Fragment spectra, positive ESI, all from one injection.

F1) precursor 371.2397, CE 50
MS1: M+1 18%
70.0650=100 (C4H8N+) | 72.0805=13 (C4H10N+) | 115.9795=8 | 116.0704=11 (C5H10NO2+) | 161.1684=10 | 175.1191=23 (C6H15N4O2+) | 337.6772=8 | 371.2396=17 (C16H31N6O4+ precursor)
Call: Tentatively prolylvalylarginine, CC(C)C(NC(=O)C1CCCN1)C(=O)NC(CCCN=C(N)N)C(=O)O or a related isomer (C16H30N6O4, [M+H]+). Likely class: Polypeptides. RT = 10.8 min.
Candidates for C16H30N6O4 [M+H]+, with the chance of each: prolylvalylarginine, CC(C)C(NC(=O)C1CCCN1)C(=O)NC(CCCN=C(N)N)C(=O)O, p=62% | other, p=38%

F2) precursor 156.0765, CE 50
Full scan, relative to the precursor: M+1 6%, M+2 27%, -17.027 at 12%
67.8293=13 | 67.9131=12 | 69.2693=12 | 76.8513=12 | 78.6230=15 | 81.8171=13 | 83.0601=13 (C4H7N2+ (loss of C2H3NO2)) | 91.4593=14 | 110.0712=100 (C5H8N3+ (loss of CH2O2))
Call: Ion C6H10N3O2+, likely [M+H]+ of C6H9N3O2; structure open. RT = 10.8 min.
Candidates for C6H9N3O2 [M+H]+, with the chance of each: histidine, NC(Cc1c[nH]cn1)C(=O)O, p=26% | other, p=74%

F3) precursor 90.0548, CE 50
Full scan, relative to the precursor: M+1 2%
43.4868=5 | 44.0494=100 (C2H6N+ (loss of CH2O2)) | 48.6016=4 | 72.0808=8
Call: [M+H]+ of C3H7NO2; best candidate, uncertain: Alanine, CC(N)C(=O)O. Likely class: Carboxylic acids and derivatives. RT = 10.8 min.
Candidates for C3H7NO2 [M+H]+, with the chance of each: Alanine, CC(N)C(=O)O, p=51% | Sarcosine, CNCC(=O)O, p=13% | other, p=36%

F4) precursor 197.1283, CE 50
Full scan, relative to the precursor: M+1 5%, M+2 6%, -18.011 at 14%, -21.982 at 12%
50.0396=29 | 50.8788=21 | 54.7466=23 | 62.2321=21 | 70.0651=100 (C4H8N+) | 80.7707=24 | 98.0603=78 (C5H8NO+ (loss of C5H9NO)) | 124.2705=24 | 169.3707=26
Call: Ion C10H17N2O2+, likely [M+H]+ of C10H16N2O2; structure open. RT = 10.8 min

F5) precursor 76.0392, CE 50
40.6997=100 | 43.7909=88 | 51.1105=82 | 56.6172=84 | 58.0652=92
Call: Ion formula probably C2H6NO2+. This scan alone may not settle the call. Much of the strong signal is not assigned to this ion. RT = 10.8 min

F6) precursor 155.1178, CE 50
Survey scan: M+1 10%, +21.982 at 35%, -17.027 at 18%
56.6586=35 | 84.0808=66 (C5H10N+ (loss of C3H5NO)) | 86.0965=100 (C5H12N+ (loss of C3H3NO)) | 102.1945=41
Call: Composition C8H15N2O+; not identified further. RT = 10.8 min

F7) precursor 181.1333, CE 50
61.2750=31 | 70.0652=100 (C4H8N+) | 84.0444=44 (C4H6NO+ (loss of C6H11N)) | 85.5973=30 | 90.5320=37 | 100.5426=28 | 109.8217=34 | 120.2533=27 | 153.1385=54 (C9H17N2+ (loss of CO))
Call: Composition C10H17N2O+; not identified further. RT = 10.8 min

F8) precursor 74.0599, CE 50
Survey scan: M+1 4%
46.0652=17 (C2H8N+ (loss of CO)) | 47.2800=5 | 56.0495=69 (C3H6N+ (loss of H2O)) | 57.0335=38 (C3H5O+ (loss of NH3)) | 74.0600=100 (C3H8NO+ precursor)
Call: Ion C3H8NO+, likely [M+H]+ of C3H7NO; structure open. RT = 10.8 min.
Candidates for C3H7NO [M+H]+, with the chance of each: Aminoacetone, CC(=O)CN, p=39% | Propanamide, CCC(N)=O, p=9% | 2-aminoprop-2-en-1-ol, C=C(N)CO, p=3% | other, p=49%

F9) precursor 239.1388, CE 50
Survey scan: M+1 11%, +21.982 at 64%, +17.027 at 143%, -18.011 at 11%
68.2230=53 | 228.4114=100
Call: Ion formula probably C12H19N2O3+. This scan alone may not settle the call. Much of the strong signal is not assigned to this ion. RT = 10.8 min

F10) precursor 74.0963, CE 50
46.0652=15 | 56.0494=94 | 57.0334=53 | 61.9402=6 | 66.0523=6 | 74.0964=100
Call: Ion C4H12N+, likely [M+H]+ of C4H11N; structure open. The spectrum may be mixed. RT = 10.8 min

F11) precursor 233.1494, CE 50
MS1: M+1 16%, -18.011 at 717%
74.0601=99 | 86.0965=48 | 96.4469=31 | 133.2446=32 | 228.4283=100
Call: Ion C10H21N2O4+, likely [M+H]+ of C10H20N2O4; structure open. Much of the strong signal is not assigned to this ion. RT = 10.8 min

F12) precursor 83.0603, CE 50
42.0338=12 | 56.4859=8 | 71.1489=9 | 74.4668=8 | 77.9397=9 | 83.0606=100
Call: Composition C4H7N2+; not identified further. This scan alone may not settle the call. RT = 10.8 min

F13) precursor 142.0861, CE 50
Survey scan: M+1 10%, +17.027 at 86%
44.9490=28 | 70.0651=100 (C4H8N+ (loss of C3H4O2)) | 85.0405=25 | 96.0807=34 (C6H10N+ (loss of CH2O2)) | 142.0866=85 (C7H12NO2+ precursor)
Call: Ion C7H12NO2+, likely [M+H]+ of C7H11NO2; structure open. RT = 10.8 min.
Candidates for C7H11NO2 [M+H]+, with the chance of each: Arecaidine, CN1CCC=C(C(=O)O)C1, p=6% | CC1OC(=O)C2CCCN12, p=4% | other, p=90%

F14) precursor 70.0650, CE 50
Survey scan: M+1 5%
43.0541=1 (C3H7+ (loss of HCN)) | 68.0495=1 | 70.0651=100 (C4H8N+ precursor)
Call: Composition C4H8N+; not identified further. RT = 10.8 min

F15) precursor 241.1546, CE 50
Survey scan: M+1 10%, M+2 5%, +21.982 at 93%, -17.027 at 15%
55.0542=18 (C4H7+) | 72.0807=100 (C4H10N+) | 86.0963=33 (C5H12N+) | 134.8808=19
Call: Ion formula probably C12H21N2O3+. RT = 10.8 min

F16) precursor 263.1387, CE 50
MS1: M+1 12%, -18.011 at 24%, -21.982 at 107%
64.8887=7 | 70.0650=100 (C4H8N+) | 78.1343=7 | 81.1098=7 | 100.8132=8 | 147.2002=7 | 225.3508=6 | 228.4116=28
Call: Ion formula probably C14H19N2O3+. RT = 10.8 min.
Candidates for C14H18N2O3 [M+H]+, with the chance of each: Prolylyphenylalanine, O=C(O)C(Cc1ccccc1)NC(=O)C1CCCN1, p=17% | other, p=83%

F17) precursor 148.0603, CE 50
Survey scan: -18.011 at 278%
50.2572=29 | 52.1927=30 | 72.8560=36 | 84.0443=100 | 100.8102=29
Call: Composition C5H10NO4+; not identified further. This scan alone may not settle the call. Much of the strong signal is not assigned to this ion. RT = 10.8 min

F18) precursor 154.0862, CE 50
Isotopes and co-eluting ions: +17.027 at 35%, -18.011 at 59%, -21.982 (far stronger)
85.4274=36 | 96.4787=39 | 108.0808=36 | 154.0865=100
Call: Composition C8H12NO2+; not identified further. This scan alone may not settle the call. RT = 10.8 min

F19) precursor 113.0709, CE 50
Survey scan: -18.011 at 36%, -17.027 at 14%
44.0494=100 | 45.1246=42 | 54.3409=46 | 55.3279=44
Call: Composition C5H9N2O+; not identified further. This scan alone may not settle the call. RT = 10.8 min

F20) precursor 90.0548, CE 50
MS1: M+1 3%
44.0494=100 (C2H6N+ (loss of CH2O2)) | 71.7542=5 | 72.0808=8
Call: [M+H]+ of C3H7NO2; best candidate, uncertain: Alanine, CC(N)C(=O)O. RT = 10.8 min.
Candidates for C3H7NO2 [M+H]+, with the chance of each: Alanine, CC(N)C(=O)O, p=51% | Sarcosine, CNCC(=O)O, p=13% | other, p=36%

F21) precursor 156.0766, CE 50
58.9490=13 | 61.7013=16 | 93.0451=13 (C5H5N2+ (loss of CH5NO2)) | 110.0713=100 (C5H8N3+ (loss of CH2O2))
Call: Ion C6H10N3O2+, likely [M+H]+ of C6H9N3O2; structure open. RT = 10.9 min.
Candidates for C6H9N3O2 [M+H]+, with the chance of each: histidine, NC(Cc1c[nH]cn1)C(=O)O, p=26% | Cc1ncc(N)n1CC(=O)O (in silico), p=3% | other, p=71%

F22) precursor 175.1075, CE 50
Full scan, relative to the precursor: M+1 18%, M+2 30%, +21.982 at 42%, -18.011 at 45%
60.1882=34 | 60.2720=35 | 65.3269=38 | 70.0650=68 (C4H8N+) | 84.0808=100 (C5H10N+ (loss of C2H5NO3)) | 96.5239=35 | 105.1597=30 | 112.0757=64 (C6H10NO+ (loss of CH5NO2)) | 112.7108=37
Call: Composition C7H15N2O3+; not identified further. Likely class: Carboxylic acids and derivatives. RT = 10.9 min.
Candidates for C7H14N2O3 [M+H]+, with the chance of each: N-epsilon-Formyl-L-lysine, NC(CCCCNC=O)C(=O)O, p=14% | other, p=86%

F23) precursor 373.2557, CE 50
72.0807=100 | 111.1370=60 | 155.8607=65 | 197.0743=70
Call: Ion formula probably C16H33N6O4+. This scan alone may not settle the call. Much of the strong signal is not assigned to this ion. RT = 10.9 min

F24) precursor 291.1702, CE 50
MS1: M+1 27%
70.0654=18 (C4H8N+) | 86.0017=14 | 98.0598=20 (C5H8NO+) | 98.0962=100 (C6H12N+) | 98.1035=17 | 174.0645=15
Call: Tentatively ethyl piperidinoacetylaminobenzoate, CCOC(=O)c1ccc(NC(=O)CN2CCCCC2)cc1 or a related isomer (C16H22N2O3, [M+H]+). Likely class: Benzene and substituted derivatives. RT = 10.9 min.
Candidates for C16H22N2O3 [M+H]+, with the chance of each: ethyl piperidinoacetylaminobenzoate, CCOC(=O)c1ccc(NC(=O)CN2CCCCC2)cc1, p=37% | CN1CCCCC1C(=O)NC(Cc1ccccc1)C(=O)O, p=5% | other, p=58%

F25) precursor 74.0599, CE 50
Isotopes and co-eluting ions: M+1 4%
46.0651=11 (C2H8N+ (loss of CO)) | 47.0901=6 | 56.0494=91 (C3H6N+ (loss of H2O)) | 57.0335=47 (C3H5O+ (loss of NH3)) | 74.0600=100 (C3H8NO+ precursor)
Call: Ion C3H8NO+, likely [M+H]+ of C3H7NO; structure open. RT = 10.9 min.
Candidates for C3H7NO [M+H]+, with the chance of each: Aminoacetone, CC(=O)CN, p=39% | Propanamide, CCC(N)=O, p=9% | 2-aminoprop-2-en-1-ol, C=C(N)CO, p=3% | other, p=49%

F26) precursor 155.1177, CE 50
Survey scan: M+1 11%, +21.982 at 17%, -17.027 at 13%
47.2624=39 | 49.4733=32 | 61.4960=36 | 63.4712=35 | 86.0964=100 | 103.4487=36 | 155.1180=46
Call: Composition C8H15N2O+; not identified further. This scan alone may not settle the call. Much of the strong signal is not assigned to this ion. RT = 10.9 min

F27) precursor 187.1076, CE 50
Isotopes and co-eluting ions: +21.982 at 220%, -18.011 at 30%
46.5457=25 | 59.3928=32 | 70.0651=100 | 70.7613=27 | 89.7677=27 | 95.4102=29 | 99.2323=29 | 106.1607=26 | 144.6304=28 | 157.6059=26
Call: Composition C8H15N2O3+; not identified further. This scan alone may not settle the call. Much of the strong signal is not assigned to this ion. RT = 10.9 min

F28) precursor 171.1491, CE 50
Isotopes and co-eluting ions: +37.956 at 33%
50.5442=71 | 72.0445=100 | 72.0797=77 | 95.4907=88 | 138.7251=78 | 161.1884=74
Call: Ion C9H19N2O+, likely [M+H]+ of C9H18N2O; structure open. Much of the strong signal is not assigned to this ion. RT = 10.9 min

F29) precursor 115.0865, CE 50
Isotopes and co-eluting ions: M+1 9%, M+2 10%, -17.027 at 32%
40.5438=3 | 43.5159=4 | 70.0650=100 (C4H8N+ (loss of CH3NO)) | 115.0865=12 (C5H11N2O+ precursor)
Call: Composition C5H11N2O+; not identified further. Likely class: Carboxylic acids and derivatives. This scan alone may not settle the call. RT = 10.9 min.
Candidates, with the chance of each: Ornithine, NCCCC(N)C(=O)O as [M+H-H2O]+, p=30% | prolinamide, NC(=O)C1CCCN1 as [M+H]+, p=6% | 3-aminopiperidin-2-one, NC1CCCNC1=O as [M+H]+, p=3% | other, p=61%

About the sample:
Organism or sample type: Escherichia coli
MS platform: Thermo Orbitrap Exploris 240
Time: 4 h
Material: culture supernatant
Strain: clinical isolate
Dose: 4x MIC
Title: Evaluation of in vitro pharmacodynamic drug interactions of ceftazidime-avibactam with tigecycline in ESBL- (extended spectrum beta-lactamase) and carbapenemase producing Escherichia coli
